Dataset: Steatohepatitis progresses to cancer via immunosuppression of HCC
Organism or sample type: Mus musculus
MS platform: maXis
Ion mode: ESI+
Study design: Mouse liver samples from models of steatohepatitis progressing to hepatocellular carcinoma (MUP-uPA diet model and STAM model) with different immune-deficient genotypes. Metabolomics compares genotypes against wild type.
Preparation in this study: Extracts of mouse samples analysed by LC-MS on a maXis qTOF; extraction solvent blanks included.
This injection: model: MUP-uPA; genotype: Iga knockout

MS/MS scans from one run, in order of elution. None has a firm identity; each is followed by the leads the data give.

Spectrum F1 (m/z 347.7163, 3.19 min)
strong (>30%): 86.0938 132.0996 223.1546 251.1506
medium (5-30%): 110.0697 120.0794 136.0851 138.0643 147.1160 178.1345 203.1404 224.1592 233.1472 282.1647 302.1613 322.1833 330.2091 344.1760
By mass alone: 147.1160 C11H15+, 120.0794 C8H10N+. No formula scored well. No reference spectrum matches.

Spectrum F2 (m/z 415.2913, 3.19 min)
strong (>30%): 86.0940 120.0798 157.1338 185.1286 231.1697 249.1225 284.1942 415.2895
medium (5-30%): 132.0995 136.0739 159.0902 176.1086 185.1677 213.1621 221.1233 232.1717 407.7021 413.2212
Tentative composition C20H39N4O5+. This scan alone may not settle the call.

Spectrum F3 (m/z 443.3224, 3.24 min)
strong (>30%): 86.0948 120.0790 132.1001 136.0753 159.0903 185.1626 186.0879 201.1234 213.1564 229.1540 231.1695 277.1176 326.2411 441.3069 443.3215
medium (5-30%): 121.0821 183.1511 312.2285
Likely formula C22H42N4O5 ([M+H]+, ion C22H43N4O5+). This scan alone may not settle the call.
Peak formulas, by exact mass: m/z 120.0790 C8H10N+; m/z 132.1001 C6H14NO2+; m/z 136.0753 C8H10NO+; m/z 159.0903 C10H11N2+; m/z 185.1626 C10H21N2O+; m/z 229.1540 C11H21N2O3+; m/z 231.1695 C11H23N2O3+; m/z 326.2411 C17H32N3O3+; m/z 443.3215 C22H43N4O5+ (precursor)

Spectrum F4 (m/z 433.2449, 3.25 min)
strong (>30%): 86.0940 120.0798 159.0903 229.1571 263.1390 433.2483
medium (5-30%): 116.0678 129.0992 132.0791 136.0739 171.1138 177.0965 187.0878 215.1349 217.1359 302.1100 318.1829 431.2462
Tentative composition C22H33N4O5+.

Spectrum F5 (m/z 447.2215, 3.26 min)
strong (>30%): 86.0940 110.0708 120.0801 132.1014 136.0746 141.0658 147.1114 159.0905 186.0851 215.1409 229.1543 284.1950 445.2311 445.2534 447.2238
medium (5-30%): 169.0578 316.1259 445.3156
By mass alone: 159.0905 C10H11N2+, 147.1114 C6H15N2O2+, 136.0746 C8H10NO+, 132.1014 C6H14NO2+, 120.0801 C8H10N+. Commonly read as 159.0905 (tryptophan immonium), 136.0746 (tyrosine immonium), 120.0801 (phenylalanine immonium), though other structures fit. No formula scored well. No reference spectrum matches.

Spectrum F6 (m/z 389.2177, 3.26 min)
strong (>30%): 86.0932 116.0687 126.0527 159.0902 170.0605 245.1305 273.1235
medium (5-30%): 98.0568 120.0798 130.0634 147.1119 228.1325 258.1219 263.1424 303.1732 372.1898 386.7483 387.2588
Tentative composition C20H29N4O4+.
Possible structures for C20H28N4O4 [M+H]+ (probability): CCC(C)C(NC(=O)C(Cc1c[nH]c2ccccc12)NC(=O)C(C)N)C(=O)O, p=5%; CC(C)CC(NC(=O)C(N)Cc1c[nH]c2ccccc12)C(=O)NC(C)C(=O)O, p=4%; CCC(C)C(NC(=O)C(C)NC(=O)C(N)Cc1c[nH]c2ccccc12)C(=O)O, p=3%; other, p=88%
Peak formulas, by exact mass: m/z 120.0798 C8H10N+; m/z 126.0527 C4H6N4O+•; m/z 130.0634 C9H8N+; m/z 147.1119 C6H15N2O2+; m/z 159.0902 C10H11N2+; m/z 228.1325 C10H18N3O3+; m/z 258.1219 C14H16N3O2+; m/z 273.1235 C18H15N3+•; m/z 372.1898 C20H26N3O4+ (NH3 lost)

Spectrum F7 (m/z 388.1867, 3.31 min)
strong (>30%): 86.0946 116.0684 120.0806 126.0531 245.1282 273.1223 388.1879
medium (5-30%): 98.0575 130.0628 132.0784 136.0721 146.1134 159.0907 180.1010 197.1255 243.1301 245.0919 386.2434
Likely formula C20H25N3O5 ([M+H]+, ion C20H26N3O5+).

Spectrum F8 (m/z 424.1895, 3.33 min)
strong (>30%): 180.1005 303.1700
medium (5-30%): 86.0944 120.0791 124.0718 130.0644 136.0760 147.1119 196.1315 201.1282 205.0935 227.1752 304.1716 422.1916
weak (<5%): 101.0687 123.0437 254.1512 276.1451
By mass alone: 147.1119 C6H15N2O2+, 130.0644 C9H8N+. No formula scored well. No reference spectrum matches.

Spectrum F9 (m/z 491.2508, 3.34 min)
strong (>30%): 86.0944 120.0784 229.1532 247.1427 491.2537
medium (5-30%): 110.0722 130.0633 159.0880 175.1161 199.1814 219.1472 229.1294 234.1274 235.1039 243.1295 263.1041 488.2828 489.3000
Likely formula C24H34N4O7 ([M+H]+, ion C24H35N4O7+). This scan alone may not settle the call.
Possible structures for C24H34N4O7 [M+H]+ (probability): CCC(C)C(NC(=O)C1CCCN1C(=O)C(Cc1ccccc1)NC(=O)C(N)CC(=O)O)C(=O)O (in silico), p=10%; CC(C)CC(NC(=O)C1CCCN1C(=O)C(Cc1ccccc1)NC(=O)C(N)CC(=O)O)C(=O)O (in silico), p=4%; other, p=86%
Peak formulas, by exact mass: m/z 130.0633 C9H8N+; m/z 219.1472 C13H19N2O+; m/z 229.1532 C11H21N2O3+; m/z 247.1427 C14H19N2O2+; m/z 263.1041 C18H15O2+

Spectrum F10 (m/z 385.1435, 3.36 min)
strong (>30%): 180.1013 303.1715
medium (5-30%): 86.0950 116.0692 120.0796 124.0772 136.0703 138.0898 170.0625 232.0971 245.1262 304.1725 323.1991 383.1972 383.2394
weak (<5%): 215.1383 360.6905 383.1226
Tentative composition C17H25N2O6S+. This scan alone may not settle the call.
Peak formulas, by exact mass: m/z 86.0950 C5H12N+; m/z 116.0692 C5H10NO2+; m/z 120.0796 C8H10N+; m/z 138.0898 C8H12NO+; m/z 170.0625 C8H12NOS+; m/z 180.1013 C10H14NO2+; m/z 245.1262 C14H17N2O2+

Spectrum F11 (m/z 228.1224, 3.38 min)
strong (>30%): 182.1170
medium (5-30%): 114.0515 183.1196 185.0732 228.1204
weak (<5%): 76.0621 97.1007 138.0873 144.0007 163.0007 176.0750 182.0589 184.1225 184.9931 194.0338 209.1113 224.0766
Likely formula C11H17NO4 ([M+H]+, ion C11H18NO4+). Class: Carboxylic acids and derivatives.
Peak formulas, by exact mass: m/z 182.1170 C10H16NO2+ (CH2O2 lost); m/z 228.1204 C11H18NO4+ (precursor)

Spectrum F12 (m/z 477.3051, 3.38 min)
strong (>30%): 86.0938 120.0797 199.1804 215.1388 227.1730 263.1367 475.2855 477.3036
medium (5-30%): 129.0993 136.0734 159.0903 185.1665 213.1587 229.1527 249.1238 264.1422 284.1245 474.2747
Likely formula C23H42N4O5 ([M+Na]+, ion C23H42N4NaO5+). Class: Polypeptides. This ion alone may not settle the call.
Peak formulas, by exact mass: m/z 120.0797 C8H10N+; m/z 136.0734 C6H8N4+•; m/z 159.0903 C10H11N2+; m/z 213.1587 C11H21N2O2+; m/z 215.1388 C13H20NaO+; m/z 227.1730 C12H23N2O2+; m/z 229.1527 C11H21N2O3+; m/z 263.1367 C14H19N2O3+; m/z 477.3036 C23H42N4NaO5+ (precursor)

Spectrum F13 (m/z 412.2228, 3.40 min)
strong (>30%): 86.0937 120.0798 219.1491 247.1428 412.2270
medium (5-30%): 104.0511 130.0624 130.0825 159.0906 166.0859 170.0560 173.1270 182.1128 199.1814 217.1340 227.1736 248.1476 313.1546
Likely formula C23H29N3O4 ([M+H]+, ion C23H30N3O4+).
Possible structures for C23H29N3O4 [M+H]+ (probability): Phe-Val-Phe, CC(C)C(NC(=O)C(N)Cc1ccccc1)C(=O)NC(Cc1ccccc1)C(=O)O, p=38%; Val-Phe-Phe, CC(C)C(N)C(=O)NC(Cc1ccccc1)C(=O)NC(Cc1ccccc1)C(=O)O, p=8%; CCCC(NC(=O)C(N)Cc1ccccc1)C(=O)NC(Cc1ccccc1)C(=O)O (in silico), p=3%; other, p=51%
Peak formulas, by exact mass: m/z 120.0798 C8H10N+; m/z 159.0906 C10H11N2+; m/z 166.0859 C9H12NO2+; m/z 173.1270 C8H17N2O2+; m/z 182.1128 C5H16N3O4+; m/z 227.1736 C12H23N2O2+; m/z 247.1428 C14H19N2O2+; m/z 313.1546 C21H19N3+•

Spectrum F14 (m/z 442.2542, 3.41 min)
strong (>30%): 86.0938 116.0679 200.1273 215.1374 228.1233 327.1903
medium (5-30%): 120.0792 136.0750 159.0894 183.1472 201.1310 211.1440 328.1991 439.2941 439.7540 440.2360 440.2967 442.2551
[M+H]+ of C21H35N3O7; a weak lead is COC(=O)CCC(=O)NC(CC(C)C)C(=O)NC(C(=O)N1CCCC1C(=O)O)C(C)C or something close to it. Class: Carboxylic acids and derivatives.
Possible structures for C21H35N3O7 [M+H]+ (probability): COC(=O)CCC(=O)NC(CC(C)C)C(=O)NC(C(=O)N1CCCC1C(=O)O)C(C)C, p=11%; CC(C)CC(NC(=O)CCCC(=O)O)C(=O)NC(C(=O)N1CCCC1C(=O)O)C(C)C (in silico), p=3%; other, p=86%
Peak formulas, by exact mass: m/z 120.0792 C8H10N+; m/z 136.0750 C8H10NO+; m/z 183.1472 C10H19N2O+; m/z 200.1273 C10H18NO3+; m/z 215.1374 C10H19N2O3+; m/z 228.1233 C14H16N2O+•; m/z 327.1903 C16H27N2O5+; m/z 328.1991 C19H26N3O2+; m/z 442.2551 C21H36N3O7+ (precursor)

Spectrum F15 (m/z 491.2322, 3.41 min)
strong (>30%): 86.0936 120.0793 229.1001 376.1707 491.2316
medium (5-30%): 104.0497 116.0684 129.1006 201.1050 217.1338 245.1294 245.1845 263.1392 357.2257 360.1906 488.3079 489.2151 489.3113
Likely formula C24H34N4O5S ([M+H]+, ion C24H35N4O5S+). Class: Polypeptides.
Possible structures for C24H34N4O5S [M+H]+ (probability): CSCCC(N)C(=O)N1CCCC1C(=O)NC(Cc1ccccc1)C(=O)N1CCCC1C(=O)O (in silico), p=22%; other, p=78%
Peak formulas, by exact mass: m/z 104.0497 C7H6N+; m/z 120.0793 C8H10N+; m/z 129.1006 C6H13N2O+; m/z 201.1050 C9H17N2OS+; m/z 229.1001 C18H13+; m/z 245.1294 C11H21N2O2S+; m/z 245.1845 C12H25N2O3+; m/z 263.1392 C17H17N3+•; m/z 357.2257 C20H29N4O2+; m/z 491.2316 C24H35N4O5S+ (precursor)

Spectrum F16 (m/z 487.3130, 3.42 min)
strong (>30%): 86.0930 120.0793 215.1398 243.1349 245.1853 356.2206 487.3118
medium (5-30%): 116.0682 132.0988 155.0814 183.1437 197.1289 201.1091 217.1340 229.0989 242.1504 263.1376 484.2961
Likely formula C23H42N4O7 ([M+H]+, ion C23H43N4O7+). This scan alone may not settle the call.
Peak formulas, by exact mass: m/z 120.0793 C8H10N+; m/z 155.0814 C7H11N2O2+; m/z 215.1398 C13H17N3+•; m/z 229.0989 C18H13+; m/z 243.1349 C14H17N3O+•; m/z 245.1853 C12H25N2O3+; m/z 263.1376 C14H19N2O3+; m/z 356.2206 C22H30NO3+; m/z 487.3118 C23H43N4O7+ (precursor)

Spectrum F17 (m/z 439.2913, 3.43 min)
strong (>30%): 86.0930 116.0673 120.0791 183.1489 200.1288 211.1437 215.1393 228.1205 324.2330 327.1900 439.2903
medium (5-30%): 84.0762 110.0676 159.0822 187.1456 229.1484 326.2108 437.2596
Tentative composition C22H39N4O5+. This scan alone may not settle the call.

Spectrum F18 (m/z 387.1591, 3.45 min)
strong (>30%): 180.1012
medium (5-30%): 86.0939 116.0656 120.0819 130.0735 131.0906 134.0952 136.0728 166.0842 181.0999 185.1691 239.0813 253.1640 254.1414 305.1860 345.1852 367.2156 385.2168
By mass alone: 134.0952 C9H12N+. No formula scored well. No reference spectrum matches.

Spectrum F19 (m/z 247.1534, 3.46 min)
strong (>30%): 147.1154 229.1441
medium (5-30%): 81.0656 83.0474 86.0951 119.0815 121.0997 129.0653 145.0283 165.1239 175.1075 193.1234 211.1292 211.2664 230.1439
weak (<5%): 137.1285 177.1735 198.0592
The ion is C12H23O5+. This ion alone may not settle the call.

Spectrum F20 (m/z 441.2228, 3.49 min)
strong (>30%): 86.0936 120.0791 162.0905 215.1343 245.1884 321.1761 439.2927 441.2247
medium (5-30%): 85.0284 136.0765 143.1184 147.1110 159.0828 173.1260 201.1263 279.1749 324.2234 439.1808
By mass alone: 85.0284 C4H5O2+. No formula scored well. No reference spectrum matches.

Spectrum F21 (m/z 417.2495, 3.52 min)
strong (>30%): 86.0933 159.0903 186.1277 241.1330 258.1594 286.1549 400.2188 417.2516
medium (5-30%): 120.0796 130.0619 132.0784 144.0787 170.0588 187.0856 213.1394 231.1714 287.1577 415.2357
By mass alone: 159.0903 C10H11N2+, 120.0796 C8H10N+. Commonly read as 159.0903 (tryptophan immonium), 120.0796 (phenylalanine immonium), though other structures fit. No formula scored well. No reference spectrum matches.

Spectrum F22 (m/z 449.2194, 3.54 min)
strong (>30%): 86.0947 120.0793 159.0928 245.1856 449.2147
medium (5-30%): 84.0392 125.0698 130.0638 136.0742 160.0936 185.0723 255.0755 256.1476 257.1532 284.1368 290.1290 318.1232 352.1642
By mass alone: 130.0638 C9H8N+, 120.0793 C8H10N+. Commonly read as 130.0638 (indole methylene), 120.0793 (phenylalanine immonium), though other structures fit. No formula scored well. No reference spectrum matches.

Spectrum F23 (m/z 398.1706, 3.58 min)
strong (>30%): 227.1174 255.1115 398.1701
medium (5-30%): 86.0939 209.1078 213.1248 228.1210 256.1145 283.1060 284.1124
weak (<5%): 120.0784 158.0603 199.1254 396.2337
Likely formula C21H23N3O5 ([M+H]+, ion C21H24N3O5+).

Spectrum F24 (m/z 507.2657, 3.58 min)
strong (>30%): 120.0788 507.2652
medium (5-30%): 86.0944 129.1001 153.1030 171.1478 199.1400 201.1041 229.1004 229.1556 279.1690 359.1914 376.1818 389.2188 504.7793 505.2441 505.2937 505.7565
By mass alone: 171.1478 C9H19N2O+. No formula scored well. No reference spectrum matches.

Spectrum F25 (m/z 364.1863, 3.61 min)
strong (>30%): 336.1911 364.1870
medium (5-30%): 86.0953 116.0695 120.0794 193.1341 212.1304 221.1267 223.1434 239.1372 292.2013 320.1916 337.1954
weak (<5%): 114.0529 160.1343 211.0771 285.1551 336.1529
By mass alone: 120.0794 C8H10N+, 116.0695 C5H10NO2+, 86.0953 C5H12N+. No formula scored well. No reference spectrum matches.
